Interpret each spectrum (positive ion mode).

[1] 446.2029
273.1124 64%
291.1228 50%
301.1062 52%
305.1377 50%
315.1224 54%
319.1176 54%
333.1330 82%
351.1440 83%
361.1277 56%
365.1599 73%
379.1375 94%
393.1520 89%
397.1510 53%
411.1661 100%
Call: Likely formula C20H28O10 ([M+NH4]+, ion C20H32NO10+). Retention time: 351 s.
Peak formulas, by exact mass: 301.1062: C17H17O5+ | 305.1377: C17H21O5+ | 315.1224: C18H19O5+ | 319.1176: C17H19O6+ | 333.1330: C18H21O6+ | 351.1440: C18H23O7+ | 361.1277: C19H21O7+ | 365.1599: C19H25O7+ | 379.1375: C19H23O8+ | 411.1661: C20H27O9+

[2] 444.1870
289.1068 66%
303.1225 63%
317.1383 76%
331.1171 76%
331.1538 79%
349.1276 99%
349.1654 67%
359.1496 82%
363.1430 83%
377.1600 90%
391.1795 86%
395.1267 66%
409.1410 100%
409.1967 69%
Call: Likely formula C20H26O10 ([M+NH4]+, ion C20H30NO10+). Retention time: 365 s.
Peak formulas, by exact mass: 303.1225: C17H19O5+ | 317.1383: C18H21O5+ | 331.1171: C18H19O6+ | 331.1538: C19H23O5+ | 349.1276: C18H21O7+ | 349.1654: C19H25O6+ | 363.1430: C19H23O7+

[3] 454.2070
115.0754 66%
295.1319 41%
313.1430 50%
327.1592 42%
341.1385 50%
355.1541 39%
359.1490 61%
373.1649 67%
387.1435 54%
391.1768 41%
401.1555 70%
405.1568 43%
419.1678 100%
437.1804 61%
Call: Likely formula C22H28O9 ([M+NH4]+, ion C22H32NO9+). Likely class: Prenol lipids. Retention time: 368 s.
Peak formulas, by exact mass: 115.0754: C6H11O2+ | 295.1319: C19H19O3+ | 313.1430: C19H21O4+ | 327.1592: C20H23O4+ | 341.1385: C20H21O5+ | 355.1541: C21H23O5+ | 359.1490: C20H23O6+ | 373.1649: C21H25O6+ | 387.1435: C21H23O7+ | 437.1804: C22H29O9+

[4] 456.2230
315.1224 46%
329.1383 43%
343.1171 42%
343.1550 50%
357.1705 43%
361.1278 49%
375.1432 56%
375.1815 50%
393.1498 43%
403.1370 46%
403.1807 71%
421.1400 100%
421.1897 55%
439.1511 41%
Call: The ion is C22H34NO9+. Retention time: 346 s.

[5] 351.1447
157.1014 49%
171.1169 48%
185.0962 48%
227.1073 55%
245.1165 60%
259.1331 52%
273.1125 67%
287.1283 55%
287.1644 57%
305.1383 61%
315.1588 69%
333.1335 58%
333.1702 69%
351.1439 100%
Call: Likely formula C18H22O7 ([M+H]+, ion C18H23O7+). Retention time: 356 s.
Peak formulas, by exact mass: 157.1014: C12H13+ | 171.1169: C13H15+ | 185.0962: C13H13O+ | 227.1073: C15H15O2+ | 245.1165: C15H17O3+ | 259.1331: C16H19O3+ | 273.1125: C16H17O4+ | 287.1283: C17H19O4+ | 305.1383: C17H21O5+ | 333.1335: C18H21O6+ | 351.1439: C18H23O7+ (precursor)

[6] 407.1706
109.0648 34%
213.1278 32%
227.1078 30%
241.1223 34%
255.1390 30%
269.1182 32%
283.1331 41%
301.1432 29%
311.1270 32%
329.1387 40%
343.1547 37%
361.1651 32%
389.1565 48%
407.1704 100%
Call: Likely formula C21H26O8 ([M+H]+, ion C21H27O8+). Retention time: 362 s.
Peak formulas, by exact mass: 109.0648: C7H9O+ | 213.1278: C15H17O+ | 241.1223: C16H17O2+ | 255.1390: C17H19O2+ | 269.1182: C17H17O3+ | 283.1331: C18H19O3+ | 301.1432: C18H21O4+ | 311.1270: C19H19O4+ | 329.1387: C19H21O5+ | 343.1547: C20H23O5+ | 361.1651: C20H25O6+ | 407.1704: C21H27O8+ (precursor)

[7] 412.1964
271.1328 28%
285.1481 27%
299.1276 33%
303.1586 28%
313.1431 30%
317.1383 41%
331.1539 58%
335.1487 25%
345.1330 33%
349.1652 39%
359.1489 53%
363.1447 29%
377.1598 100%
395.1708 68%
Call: Likely formula C20H26O8 ([M+NH4]+, ion C20H30NO8+). A better scan would help confirm this. Retention time: 368 s.
Peak formulas, by exact mass: 271.1328: C17H19O3+ | 285.1481: C18H21O3+ | 299.1276: C18H19O4+ | 303.1586: C18H23O4+ | 313.1431: C19H21O4+ | 317.1383: C18H21O5+ | 331.1539: C19H23O5+ | 335.1487: C18H23O6+ | 345.1330: C19H21O6+ | 349.1652: C19H25O6+ | 359.1489: C20H23O6+ | 363.1447: C19H23O7+ | 377.1598: C20H25O7+ | 395.1708: C20H27O8+

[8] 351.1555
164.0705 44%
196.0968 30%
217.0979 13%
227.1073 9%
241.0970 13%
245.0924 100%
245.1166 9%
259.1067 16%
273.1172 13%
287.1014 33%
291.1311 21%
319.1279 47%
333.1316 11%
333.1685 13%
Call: Likely formula C17H22N2O6 ([M+H]+, ion C17H23N2O6+). A better scan would help confirm this. Retention time: 367 s.
Peak formulas, by exact mass: 164.0705: C9H10NO2+ | 196.0968: C10H14NO3+ | 217.0979: C12H13N2O2+ | 227.1073: C15H15O2+ | 241.0970: C14H13N2O2+ | 245.0924: C13H13N2O3+ | 245.1166: C15H17O3+ | 319.1279: C16H19N2O5+

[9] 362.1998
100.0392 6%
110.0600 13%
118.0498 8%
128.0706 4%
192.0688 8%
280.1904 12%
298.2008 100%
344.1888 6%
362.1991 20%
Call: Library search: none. Ranked ion formulas (unconfirmed): C17H32NO5S+ (82% of fragment height). The first would be C17H31NO5S as [M+H]+. Assuming C17H32NO5S+: fragment formulas: 344.1888 C17H30NO4S+, 298.2008 C16H28NO4+, 280.1904 C16H26NO3+, 192.0688 C7H14NO3S+, 128.0706 C6H10NO2+, 118.0498 C4H8NO3+, 110.0600 C6H8NO+, 100.0392 C4H6NO2+. Retention time: 372 s.

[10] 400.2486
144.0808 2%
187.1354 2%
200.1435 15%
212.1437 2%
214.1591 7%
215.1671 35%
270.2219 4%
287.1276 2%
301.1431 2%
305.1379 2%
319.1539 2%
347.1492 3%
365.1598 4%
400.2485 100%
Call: Best ion formula, uncertain: C24H34NO4+. Retention time: 344 s.
Peak formulas, by exact mass: 144.0808: C10H10N+ | 200.1435: C14H18N+ | 212.1437: C15H18N+ | 214.1591: C15H20N+ | 215.1671: C15H21N+• | 270.2219: C19H28N+ | 287.1276: C17H19O4+ | 301.1431: C18H21O4+ | 400.2485: C24H34NO4+ (precursor)

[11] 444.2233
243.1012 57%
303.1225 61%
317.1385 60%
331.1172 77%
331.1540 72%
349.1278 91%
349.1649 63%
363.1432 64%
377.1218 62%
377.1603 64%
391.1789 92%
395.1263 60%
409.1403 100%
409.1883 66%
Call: Likely formula C21H30O9 ([M+NH4]+, ion C21H34NO9+). Retention time: 368 s.
Peak formulas, by exact mass: 243.1012: C15H15O3+ | 317.1385: C18H21O5+ | 331.1172: C18H19O6+ | 331.1540: C19H23O5+ | 349.1278: C18H21O7+ | 349.1649: C19H25O6+ | 363.1432: C19H23O7+ | 377.1603: C20H25O7+

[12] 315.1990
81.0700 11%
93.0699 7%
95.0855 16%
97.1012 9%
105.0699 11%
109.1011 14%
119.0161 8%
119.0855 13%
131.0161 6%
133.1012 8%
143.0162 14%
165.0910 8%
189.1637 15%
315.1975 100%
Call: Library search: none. Ranked ion formulas (unconfirmed): C17H31O3S+ (92% of fragment height). Low-mass fragments fit 109.1011 C8H13+, 105.0699 C8H9+, 97.1012 C7H13+, 95.0855 C7H11+, 93.0699 C7H9+, 81.0700 C6H9+. Retention time: 367 s.

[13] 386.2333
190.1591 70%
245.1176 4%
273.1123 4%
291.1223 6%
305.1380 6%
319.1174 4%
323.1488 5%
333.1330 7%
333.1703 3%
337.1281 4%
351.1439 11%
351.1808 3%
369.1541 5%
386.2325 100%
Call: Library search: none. Ranked ion formulas (unconfirmed): C23H32NO4+ (51% of fragment height). Retention time: 347 s.

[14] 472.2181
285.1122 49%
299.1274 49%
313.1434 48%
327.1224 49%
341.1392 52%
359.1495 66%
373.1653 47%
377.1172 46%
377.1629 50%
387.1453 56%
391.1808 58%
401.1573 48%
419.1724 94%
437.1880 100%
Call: Likely formula C22H30O10 ([M+NH4]+, ion C22H34NO10+). Retention time: 343 s.

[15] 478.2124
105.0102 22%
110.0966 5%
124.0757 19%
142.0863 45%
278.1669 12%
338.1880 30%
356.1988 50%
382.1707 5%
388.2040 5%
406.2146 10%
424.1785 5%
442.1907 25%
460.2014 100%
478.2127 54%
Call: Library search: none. Ranked ion formulas (unconfirmed): C23H38Cl2NO5+ (97% of fragment height). Mass differences fit H2O to 460.2014, 2 H2O to 442.1907. Low-mass fragments fit 142.0863 C7H12NO2+, 124.0757 C7H10NO+. Retention time: 370 s.

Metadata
Source given for the study: environmental samples
Mass spectrometer: Q Exactive
Study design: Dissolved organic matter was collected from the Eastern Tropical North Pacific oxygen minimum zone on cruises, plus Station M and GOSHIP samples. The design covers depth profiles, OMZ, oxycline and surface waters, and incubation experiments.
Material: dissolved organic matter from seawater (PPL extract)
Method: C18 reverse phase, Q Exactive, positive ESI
Extract: solid phase extraction (PPL), methanol
Data set: Lab ETNP 2017 and 2018
MassIVE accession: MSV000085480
